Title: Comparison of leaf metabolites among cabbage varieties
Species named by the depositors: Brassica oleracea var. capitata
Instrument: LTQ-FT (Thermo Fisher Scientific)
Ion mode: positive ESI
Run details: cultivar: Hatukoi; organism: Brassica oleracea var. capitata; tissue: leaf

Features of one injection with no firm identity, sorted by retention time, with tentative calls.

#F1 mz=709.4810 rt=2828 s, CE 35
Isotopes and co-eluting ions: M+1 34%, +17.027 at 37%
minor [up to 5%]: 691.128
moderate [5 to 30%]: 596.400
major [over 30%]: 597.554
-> Best ion formula, uncertain: C40H70O8P+. A better scan would help confirm this. Some main peaks are unassigned, so the spectrum may be mixed.

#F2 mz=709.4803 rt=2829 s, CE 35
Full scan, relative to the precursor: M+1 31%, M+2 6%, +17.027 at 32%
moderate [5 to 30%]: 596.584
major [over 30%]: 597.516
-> Best ion formula, uncertain: C40H70O8P+. A better scan would help confirm this. Some main peaks are unassigned, so the spectrum may be mixed.

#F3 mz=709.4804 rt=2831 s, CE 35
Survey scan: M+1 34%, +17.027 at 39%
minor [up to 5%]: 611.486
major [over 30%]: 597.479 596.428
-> Best ion formula, uncertain: C40H70O8P+. A better scan would help confirm this.
Chance of each structure for C40H69O8P [M+H]+: CCC=CCC=CCC=CCC=CCCCCCCCCC(=O)OC(COC(=O)CCCCCCCC=CCCCC)COP(=O)(O)OC (0.11) | CCC=CCC=CCC=CCCCCCCCCCC(=O)OC(COC(=O)CCCCCCCC=CCC=CCCC)COP(=O)(O)OC (0.06) | CCC=CCC=CCC=CCCCCCC(=O)OC(COC(=O)CCCCCCCCCC=CCC=CCCCCC)COP(=O)(O)OC (0.05) | CCC=CCC=CCC=CCCCCCCCC(=O)OC(COC(=O)CCCCCCCC=CCC=CCCCCC)COP(=O)(O)OC (0.05) | CCC=CCC=CCC=CCC=CCCCCCCC(=O)OC(COC(=O)CCCCCCCC=CCCCCCC)COP(=O)(O)OC (0.04) | not listed (0.69)

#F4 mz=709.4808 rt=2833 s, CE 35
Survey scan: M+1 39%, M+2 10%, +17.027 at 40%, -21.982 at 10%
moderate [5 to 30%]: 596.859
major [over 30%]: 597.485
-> Best ion formula, uncertain: C40H70O8P+. A better scan would help confirm this.
Chance of each structure for C40H69O8P [M+H]+: CCC=CCC=CCC=CCC=CCCCCCCCCC(=O)OC(COC(=O)CCCCCCCC=CCCCC)COP(=O)(O)OC (0.11) | CCC=CCC=CCC=CCCCCCCCCCC(=O)OC(COC(=O)CCCCCCCC=CCC=CCCC)COP(=O)(O)OC (0.06) | CCC=CCC=CCC=CCCCCCC(=O)OC(COC(=O)CCCCCCCCCC=CCC=CCCCCC)COP(=O)(O)OC (0.05) | CCC=CCC=CCC=CCCCCCCCC(=O)OC(COC(=O)CCCCCCCC=CCC=CCCCCC)COP(=O)(O)OC (0.05) | CCC=CCC=CCC=CCC=CCCCCCCC(=O)OC(COC(=O)CCCCCCCC=CCCCCCC)COP(=O)(O)OC (0.04) | not listed (0.69)

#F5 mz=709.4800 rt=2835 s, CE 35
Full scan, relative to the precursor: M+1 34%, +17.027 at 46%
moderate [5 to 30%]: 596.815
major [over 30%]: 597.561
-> Best ion formula, uncertain: C40H70O8P+. A better scan would help confirm this. Some main peaks are unassigned, so the spectrum may be mixed.

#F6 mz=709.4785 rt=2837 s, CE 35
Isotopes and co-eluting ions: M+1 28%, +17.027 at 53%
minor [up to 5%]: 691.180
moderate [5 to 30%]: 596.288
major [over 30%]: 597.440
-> Best ion formula, uncertain: C40H70O8P+. A better scan would help confirm this.
Chance of each structure for C40H69O8P [M+H]+: CCC=CCC=CCC=CCC=CCCCCCCCCC(=O)OC(COC(=O)CCCCCCCC=CCCCC)COP(=O)(O)OC (0.11) | CCC=CCC=CCC=CCCCCCCCCCC(=O)OC(COC(=O)CCCCCCCC=CCC=CCCC)COP(=O)(O)OC (0.06) | CCC=CCC=CCC=CCCCCCC(=O)OC(COC(=O)CCCCCCCCCC=CCC=CCCCCC)COP(=O)(O)OC (0.05) | CCC=CCC=CCC=CCCCCCCCC(=O)OC(COC(=O)CCCCCCCC=CCC=CCCCCC)COP(=O)(O)OC (0.05) | CCC=CCC=CCC=CCC=CCCCCCCC(=O)OC(COC(=O)CCCCCCCC=CCCCCCC)COP(=O)(O)OC (0.04) | not listed (0.69)

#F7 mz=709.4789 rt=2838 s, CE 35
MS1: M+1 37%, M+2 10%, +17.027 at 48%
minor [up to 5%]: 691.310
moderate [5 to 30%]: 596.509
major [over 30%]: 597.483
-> Best ion formula, uncertain: C40H70O8P+. A better scan would help confirm this.
Chance of each structure for C40H69O8P [M+H]+: CCC=CCC=CCC=CCC=CCCCCCCCCC(=O)OC(COC(=O)CCCCCCCC=CCCCC)COP(=O)(O)OC (0.11) | CCC=CCC=CCC=CCCCCCCCCCC(=O)OC(COC(=O)CCCCCCCC=CCC=CCCC)COP(=O)(O)OC (0.06) | CCC=CCC=CCC=CCCCCCC(=O)OC(COC(=O)CCCCCCCCCC=CCC=CCCCCC)COP(=O)(O)OC (0.05) | CCC=CCC=CCC=CCCCCCCCC(=O)OC(COC(=O)CCCCCCCC=CCC=CCCCCC)COP(=O)(O)OC (0.05) | CCC=CCC=CCC=CCC=CCCCCCCC(=O)OC(COC(=O)CCCCCCCC=CCCCCCC)COP(=O)(O)OC (0.04) | not listed (0.69)

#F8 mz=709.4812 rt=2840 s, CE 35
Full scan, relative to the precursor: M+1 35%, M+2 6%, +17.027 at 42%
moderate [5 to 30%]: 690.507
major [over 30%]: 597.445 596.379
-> Best ion formula, uncertain: C40H70O8P+. A better scan would help confirm this.
Chance of each structure for C40H69O8P [M+H]+: CCC=CCC=CCC=CCC=CCCCCCCCCC(=O)OC(COC(=O)CCCCCCCC=CCCCC)COP(=O)(O)OC (0.11) | CCC=CCC=CCC=CCCCCCCCCCC(=O)OC(COC(=O)CCCCCCCC=CCC=CCCC)COP(=O)(O)OC (0.06) | CCC=CCC=CCC=CCCCCCC(=O)OC(COC(=O)CCCCCCCCCC=CCC=CCCCCC)COP(=O)(O)OC (0.05) | CCC=CCC=CCC=CCCCCCCCC(=O)OC(COC(=O)CCCCCCCC=CCC=CCCCCC)COP(=O)(O)OC (0.05) | CCC=CCC=CCC=CCC=CCCCCCCC(=O)OC(COC(=O)CCCCCCCC=CCCCCCC)COP(=O)(O)OC (0.04) | not listed (0.69)

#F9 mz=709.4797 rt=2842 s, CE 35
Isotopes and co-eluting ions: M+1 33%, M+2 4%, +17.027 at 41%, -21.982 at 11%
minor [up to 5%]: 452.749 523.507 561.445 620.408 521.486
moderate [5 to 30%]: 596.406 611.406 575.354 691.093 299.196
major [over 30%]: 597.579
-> Best ion formula, uncertain: C40H70O8P+. A better scan would help confirm this. Some main peaks are unassigned, so the spectrum may be mixed.

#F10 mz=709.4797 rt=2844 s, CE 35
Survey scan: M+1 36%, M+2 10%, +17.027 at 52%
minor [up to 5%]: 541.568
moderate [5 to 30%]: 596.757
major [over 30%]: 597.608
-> Best ion formula, uncertain: C40H70O8P+. A better scan would help confirm this. Some main peaks are unassigned, so the spectrum may be mixed.

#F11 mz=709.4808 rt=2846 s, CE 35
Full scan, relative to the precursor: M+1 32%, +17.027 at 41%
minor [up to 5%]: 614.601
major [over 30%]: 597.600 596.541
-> Best ion formula, uncertain: C40H70O8P+. A better scan would help confirm this. Some main peaks are unassigned, so the spectrum may be mixed.

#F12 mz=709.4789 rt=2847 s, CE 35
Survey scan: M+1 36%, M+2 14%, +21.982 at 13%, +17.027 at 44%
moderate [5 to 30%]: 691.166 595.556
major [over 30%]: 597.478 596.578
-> Best ion formula, uncertain: C40H70O8P+. A better scan would help confirm this.
Chance of each structure for C40H69O8P [M+H]+: CCC=CCC=CCC=CCC=CCCCCCCCCC(=O)OC(COC(=O)CCCCCCCC=CCCCC)COP(=O)(O)OC (0.11) | CCC=CCC=CCC=CCCCCCCCCCC(=O)OC(COC(=O)CCCCCCCC=CCC=CCCC)COP(=O)(O)OC (0.06) | CCC=CCC=CCC=CCCCCCC(=O)OC(COC(=O)CCCCCCCCCC=CCC=CCCCCC)COP(=O)(O)OC (0.05) | CCC=CCC=CCC=CCCCCCCCC(=O)OC(COC(=O)CCCCCCCC=CCC=CCCCCC)COP(=O)(O)OC (0.05) | CCC=CCC=CCC=CCC=CCCCCCCC(=O)OC(COC(=O)CCCCCCCC=CCCCCCC)COP(=O)(O)OC (0.04) | not listed (0.69)

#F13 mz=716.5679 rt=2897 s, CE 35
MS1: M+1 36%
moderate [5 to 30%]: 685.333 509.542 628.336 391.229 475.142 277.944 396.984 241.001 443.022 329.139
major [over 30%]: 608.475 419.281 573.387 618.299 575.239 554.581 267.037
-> Best ion formula, uncertain: C40H78NO9+. A better scan would help confirm this. Some main peaks are unassigned, so the spectrum may be mixed.

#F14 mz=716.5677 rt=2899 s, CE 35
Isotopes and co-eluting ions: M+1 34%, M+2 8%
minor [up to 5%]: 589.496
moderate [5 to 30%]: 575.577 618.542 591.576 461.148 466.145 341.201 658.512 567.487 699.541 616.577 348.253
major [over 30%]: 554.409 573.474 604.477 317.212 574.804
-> Best ion formula, uncertain: C40H78NO9+. A better scan would help confirm this.
Annotated peaks: 317.212 = C20H29O3+ | 348.253 = C21H34NO3+ | 573.474 = C33H65O7+ | 575.577 = C39H75O2+ | 591.576 = C39H75O3+ | 604.477 = C33H66NO8+ | 618.542 = C39H72NO4+ loss of CH6O5 | 699.541 = C40H75O9+ loss of NH3

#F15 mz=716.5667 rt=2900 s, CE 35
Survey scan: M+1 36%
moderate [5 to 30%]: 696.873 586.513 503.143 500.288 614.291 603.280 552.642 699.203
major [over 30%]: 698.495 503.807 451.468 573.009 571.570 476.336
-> Best ion formula, uncertain: C40H78NO9+. A better scan would help confirm this. Some main peaks are unassigned, so the spectrum may be mixed.

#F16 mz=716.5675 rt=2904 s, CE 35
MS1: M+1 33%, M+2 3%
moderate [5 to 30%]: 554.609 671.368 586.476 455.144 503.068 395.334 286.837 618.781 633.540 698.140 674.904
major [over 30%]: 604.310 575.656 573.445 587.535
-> Best ion formula, uncertain: C40H78NO9+. A better scan would help confirm this. Some main peaks are unassigned, so the spectrum may be mixed.

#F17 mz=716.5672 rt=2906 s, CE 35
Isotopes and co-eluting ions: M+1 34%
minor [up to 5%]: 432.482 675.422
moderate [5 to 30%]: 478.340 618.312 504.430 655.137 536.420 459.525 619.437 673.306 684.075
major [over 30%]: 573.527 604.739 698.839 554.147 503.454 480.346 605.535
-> Best ion formula, uncertain: C40H78NO9+. A better scan would help confirm this. Some main peaks are unassigned, so the spectrum may be mixed.

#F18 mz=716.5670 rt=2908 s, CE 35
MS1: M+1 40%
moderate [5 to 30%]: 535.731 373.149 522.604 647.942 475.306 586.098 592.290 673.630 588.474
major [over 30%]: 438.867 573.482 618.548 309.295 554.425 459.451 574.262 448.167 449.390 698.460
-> Best ion formula, uncertain: C40H78NO9+. A better scan would help confirm this. Some main peaks are unassigned, so the spectrum may be mixed.

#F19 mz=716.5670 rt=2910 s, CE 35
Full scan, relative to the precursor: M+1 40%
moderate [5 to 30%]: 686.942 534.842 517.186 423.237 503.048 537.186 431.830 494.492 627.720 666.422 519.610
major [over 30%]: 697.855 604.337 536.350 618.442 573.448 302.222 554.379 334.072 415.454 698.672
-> Best ion formula, uncertain: C40H78NO9+. A better scan would help confirm this. Some main peaks are unassigned, so the spectrum may be mixed.
